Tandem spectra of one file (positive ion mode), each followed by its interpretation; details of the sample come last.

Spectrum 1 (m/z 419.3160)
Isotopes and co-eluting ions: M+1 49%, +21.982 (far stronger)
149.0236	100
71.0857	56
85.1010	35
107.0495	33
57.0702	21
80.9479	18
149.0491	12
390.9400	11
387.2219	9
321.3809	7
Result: Formula candidates: C26H43O4+, score 0.88. Top candidate: [M+H]+ of C26H42O4. Under C26H43O4+: assigned ions: 149.0236 C8H5O3+, 107.0495 C7H7O+, 85.1010 C6H13+, 71.0857 C5H11+, 57.0702 C4H9+. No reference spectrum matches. RT = 17.8 min Energy setting: 32.

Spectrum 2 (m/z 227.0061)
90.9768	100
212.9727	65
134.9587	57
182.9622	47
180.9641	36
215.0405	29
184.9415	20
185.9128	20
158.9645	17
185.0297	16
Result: Likely inorganic or metal-containing ion. (p = 0.80) The spectrum may be mixed. RT = 17.8 min Energy setting: 32.

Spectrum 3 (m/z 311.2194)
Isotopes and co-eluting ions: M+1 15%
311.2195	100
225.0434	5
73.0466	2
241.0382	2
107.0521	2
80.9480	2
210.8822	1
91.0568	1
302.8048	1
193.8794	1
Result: Reads as magnesium adduct ion (MgC18H32ONa+). (p = 0.97). RT = 17.8 min Energy setting: 32.

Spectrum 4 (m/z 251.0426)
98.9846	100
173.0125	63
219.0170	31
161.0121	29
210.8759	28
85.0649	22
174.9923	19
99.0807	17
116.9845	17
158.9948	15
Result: Losses from the precursor: CH4O to 219.0170. Fragments with one fitting formula: 99.0807 C6H11O+, 85.0649 C5H9O+. No confident formula. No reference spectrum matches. The spectrum may be mixed. RT = 17.8 min Energy setting: 32.

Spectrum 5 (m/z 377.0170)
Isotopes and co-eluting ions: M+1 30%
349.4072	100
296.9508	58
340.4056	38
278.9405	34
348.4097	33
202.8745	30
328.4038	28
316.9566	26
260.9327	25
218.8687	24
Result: Likely inorganic or metal-containing ion. This scan alone may not settle the call. (p = 0.78). RT = 17.8 min Energy setting: 32.

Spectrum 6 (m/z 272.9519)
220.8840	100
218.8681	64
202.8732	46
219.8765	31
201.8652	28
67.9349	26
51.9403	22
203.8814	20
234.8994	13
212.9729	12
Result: Likely inorganic or metal-containing ion. (p = 0.80) The spectrum may be mixed. RT = 17.8 min Energy setting: 32.

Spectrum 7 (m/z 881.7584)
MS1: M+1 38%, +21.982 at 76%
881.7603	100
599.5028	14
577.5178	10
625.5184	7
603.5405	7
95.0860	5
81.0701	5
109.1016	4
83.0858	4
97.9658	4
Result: Likely formula C55H102O6 ([M+Na]+, ion C55H102NaO6+). Likely class: Glycerolipids. (p = 0.90). RT = 17.8 min Energy setting: 32.
Fragment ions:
  81.0701 C6H9+
  83.0858 C6H11+
  95.0860 C7H11+
  109.1016 C8H13+
  625.5184 C39H70NaO4+
  881.7603 C55H102NaO6+ (precursor)

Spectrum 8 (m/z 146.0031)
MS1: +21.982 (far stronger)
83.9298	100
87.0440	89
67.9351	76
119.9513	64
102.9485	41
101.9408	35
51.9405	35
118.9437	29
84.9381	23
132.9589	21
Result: Likely inorganic or metal-containing ion. (p = 0.80). RT = 17.8 min Energy setting: 32.

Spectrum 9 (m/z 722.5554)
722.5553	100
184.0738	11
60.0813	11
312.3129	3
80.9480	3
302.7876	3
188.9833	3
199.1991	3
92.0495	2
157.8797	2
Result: Fragments with one fitting formula: 92.0495 C6H6N+, 60.0813 C3H10N+. No confident formula. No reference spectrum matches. RT = 17.8 min Energy setting: 32.

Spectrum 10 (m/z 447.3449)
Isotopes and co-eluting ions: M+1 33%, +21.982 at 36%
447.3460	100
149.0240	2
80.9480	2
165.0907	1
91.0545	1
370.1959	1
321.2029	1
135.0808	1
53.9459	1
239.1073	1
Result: Best ion formula, uncertain: C26H48NaO4+. RT = 17.8 min Energy setting: 32.

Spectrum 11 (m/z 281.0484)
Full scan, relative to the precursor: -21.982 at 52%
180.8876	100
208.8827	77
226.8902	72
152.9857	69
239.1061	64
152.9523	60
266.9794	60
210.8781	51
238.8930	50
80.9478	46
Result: Likely inorganic or metal-containing ion. (p = 0.80). RT = 17.8 min Energy setting: 32.

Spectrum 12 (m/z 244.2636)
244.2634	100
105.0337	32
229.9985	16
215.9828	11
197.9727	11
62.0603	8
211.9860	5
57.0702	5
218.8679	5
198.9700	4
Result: Likely formula C15H33NO ([M+H]+, ion C15H34NO+). The spectrum may be mixed. RT = 17.8 min Energy setting: 32.

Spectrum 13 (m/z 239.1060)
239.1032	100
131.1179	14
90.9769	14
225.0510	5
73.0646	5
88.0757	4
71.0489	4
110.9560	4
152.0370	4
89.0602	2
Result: [M+H]+ of C8H18N2O4S; best candidate, uncertain: 4-(2-Hydroxyethyl)-1-piperazineethanesulfonic acid, O=S(=O)(O)CCN1CCN(CCO)CC1. The call may need more than this one scan. (p = 0.51) The spectrum may be mixed. RT = 17.8 min Energy setting: 32.
Fragment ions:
  71.0489 C4H7O+
  73.0646 C4H9O+
  88.0757 C4H10NO+
  89.0602 C4H9O2+
  131.1179 C6H15N2O+
  152.0370 C4H10NO3S+
Chance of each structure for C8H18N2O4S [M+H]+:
  4-(2-Hydroxyethyl)-1-piperazineethanesulfonic acid, O=S(=O)(O)CCN1CCN(CCO)CC1 51%
  other 49%

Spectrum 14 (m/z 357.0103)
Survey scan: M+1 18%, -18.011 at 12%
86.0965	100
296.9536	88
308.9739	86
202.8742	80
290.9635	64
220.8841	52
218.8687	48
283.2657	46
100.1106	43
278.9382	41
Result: Likely inorganic or metal-containing ion. (p = 0.80). RT = 17.8 min Energy setting: 32.

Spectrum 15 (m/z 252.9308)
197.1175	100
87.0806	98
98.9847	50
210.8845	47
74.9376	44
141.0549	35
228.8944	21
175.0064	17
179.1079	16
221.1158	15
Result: Losses from the precursor: C3H6 to 210.8845. No confident formula. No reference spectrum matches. The spectrum may be mixed. RT = 17.8 min Energy setting: 32.

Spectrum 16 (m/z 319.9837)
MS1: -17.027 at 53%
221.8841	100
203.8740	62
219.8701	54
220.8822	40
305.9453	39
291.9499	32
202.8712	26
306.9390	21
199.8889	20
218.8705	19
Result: Likely inorganic or metal-containing ion. (p = 0.80). RT = 17.8 min Energy setting: 32.

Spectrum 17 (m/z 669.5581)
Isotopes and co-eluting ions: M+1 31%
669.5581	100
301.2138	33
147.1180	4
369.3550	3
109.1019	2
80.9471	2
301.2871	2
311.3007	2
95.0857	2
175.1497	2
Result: Tentatively the lipid CE 18:3 (C45H74O2, [M+Na]+). (p = 0.53). RT = 17.8 min Energy setting: 32.
Fragment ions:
  95.0857 C7H11+
  109.1019 C8H13+
  301.2138 C18H30NaO2+
  669.5581 C45H74NaO2+ (precursor)

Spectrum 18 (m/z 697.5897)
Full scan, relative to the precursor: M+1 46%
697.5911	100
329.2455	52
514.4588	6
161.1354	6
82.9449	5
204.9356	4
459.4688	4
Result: Likely formula C47H78O2 ([M+Na]+, ion C47H78NaO2+). Likely class: Steroids and steroid derivatives. This scan alone may not settle the call. (p = 0.88). RT = 17.8 min Energy setting: 32.
Fragment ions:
  329.2455 C20H34NaO2+
  697.5911 C47H78NaO2+ (precursor)

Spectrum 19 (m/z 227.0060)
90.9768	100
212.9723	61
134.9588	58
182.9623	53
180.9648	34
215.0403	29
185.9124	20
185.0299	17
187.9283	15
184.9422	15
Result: Likely inorganic or metal-containing ion. (p = 0.80) The spectrum may be mixed. RT = 17.8 min Energy setting: 32.

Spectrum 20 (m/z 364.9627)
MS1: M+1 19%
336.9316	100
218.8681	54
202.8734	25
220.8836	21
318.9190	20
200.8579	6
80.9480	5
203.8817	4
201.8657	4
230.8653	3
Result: Likely inorganic or metal-containing ion. (p = 0.80). RT = 17.8 min Energy setting: 32.

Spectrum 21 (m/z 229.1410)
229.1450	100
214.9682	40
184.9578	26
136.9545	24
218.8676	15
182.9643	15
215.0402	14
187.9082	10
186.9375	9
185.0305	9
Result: Likely inorganic or metal-containing ion. (p = 0.80) The spectrum may be mixed. RT = 17.8 min Energy setting: 32.

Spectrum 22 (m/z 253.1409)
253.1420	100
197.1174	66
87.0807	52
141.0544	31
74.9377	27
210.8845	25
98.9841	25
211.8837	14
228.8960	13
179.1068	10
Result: Fragments with one fitting formula: 87.0807 C5H11O+. No confident formula. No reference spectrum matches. The spectrum may be mixed. RT = 17.8 min Energy setting: 32.

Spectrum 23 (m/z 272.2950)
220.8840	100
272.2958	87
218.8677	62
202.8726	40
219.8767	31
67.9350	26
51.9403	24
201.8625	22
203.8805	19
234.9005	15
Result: Likely inorganic or metal-containing ion. (p = 0.80) The spectrum may be mixed. RT = 17.8 min Energy setting: 32.

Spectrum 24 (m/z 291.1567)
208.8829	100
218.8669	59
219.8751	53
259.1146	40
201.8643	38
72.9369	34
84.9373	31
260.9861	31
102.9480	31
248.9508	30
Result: Likely inorganic or metal-containing ion. (p = 0.80) The spectrum may be mixed. RT = 17.8 min Energy setting: 32.

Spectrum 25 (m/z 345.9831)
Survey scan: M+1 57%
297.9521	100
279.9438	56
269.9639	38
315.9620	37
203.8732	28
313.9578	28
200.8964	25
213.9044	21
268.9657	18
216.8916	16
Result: Likely inorganic or metal-containing ion. (p = 0.80). RT = 17.8 min Energy setting: 32.

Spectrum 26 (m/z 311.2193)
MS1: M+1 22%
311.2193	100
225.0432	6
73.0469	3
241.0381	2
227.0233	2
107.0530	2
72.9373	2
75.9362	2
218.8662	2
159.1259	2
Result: Reads as magnesium adduct ion (MgC18H32ONa+). (p = 0.97). RT = 17.9 min Energy setting: 32.

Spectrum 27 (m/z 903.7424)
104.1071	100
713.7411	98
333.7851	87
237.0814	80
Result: Ion formula C57H100NaO6+; adduct and structure open. This scan alone may not settle the call. RT = 17.9 min Energy setting: 32.

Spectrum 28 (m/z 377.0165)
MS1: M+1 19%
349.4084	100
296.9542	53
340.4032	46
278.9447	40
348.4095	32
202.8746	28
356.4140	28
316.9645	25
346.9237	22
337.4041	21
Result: Likely inorganic or metal-containing ion. This scan alone may not settle the call. (p = 0.78). RT = 17.9 min Energy setting: 32.

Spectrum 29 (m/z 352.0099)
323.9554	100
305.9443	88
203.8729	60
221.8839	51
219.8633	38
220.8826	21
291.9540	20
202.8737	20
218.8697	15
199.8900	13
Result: Likely inorganic or metal-containing ion. (p = 0.80). RT = 17.9 min Energy setting: 32.

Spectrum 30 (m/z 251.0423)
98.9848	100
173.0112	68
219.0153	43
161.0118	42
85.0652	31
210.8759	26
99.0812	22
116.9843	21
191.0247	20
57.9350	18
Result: Losses from the precursor: CH4O to 219.0153. Fragments with one fitting formula: 85.0652 C5H9O+. No confident formula. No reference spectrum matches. The spectrum may be mixed. RT = 17.9 min Energy setting: 32.

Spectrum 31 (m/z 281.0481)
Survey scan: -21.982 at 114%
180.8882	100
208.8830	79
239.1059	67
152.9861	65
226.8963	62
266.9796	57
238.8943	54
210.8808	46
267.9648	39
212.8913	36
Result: Likely inorganic or metal-containing ion. (p = 0.80). RT = 17.9 min Energy setting: 32.

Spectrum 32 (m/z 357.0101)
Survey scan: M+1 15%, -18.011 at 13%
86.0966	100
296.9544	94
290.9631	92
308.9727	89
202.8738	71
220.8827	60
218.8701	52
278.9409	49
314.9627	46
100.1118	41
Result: Likely inorganic or metal-containing ion. (p = 0.80). RT = 17.9 min Energy setting: 32.

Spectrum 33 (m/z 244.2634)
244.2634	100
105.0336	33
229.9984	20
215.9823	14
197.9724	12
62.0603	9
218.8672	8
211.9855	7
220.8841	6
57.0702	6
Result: Likely formula C15H33NO ([M+H]+, ion C15H34NO+). The spectrum may be mixed. RT = 17.9 min Energy setting: 32.

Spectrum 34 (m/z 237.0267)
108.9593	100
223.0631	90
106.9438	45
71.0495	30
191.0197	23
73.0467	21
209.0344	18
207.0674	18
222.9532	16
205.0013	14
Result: Fragments with one fitting formula: 71.0495 C4H7O+. No confident formula. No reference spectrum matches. The spectrum may be mixed. RT = 17.9 min Energy setting: 32.

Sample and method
Source: Homo sapiens
Instrument: Thermo Q Exactive HF-X Orbitrap
Clinical group: normal semen quality
Material: seminal plasma
Birth outcome: Not-live birth
Sample metadata: chromatography: Reversed phase; Acquity UPLC HSS T3 C18 (100 x 2.1mm, 1.8um); seminal quality: NSQ
Study: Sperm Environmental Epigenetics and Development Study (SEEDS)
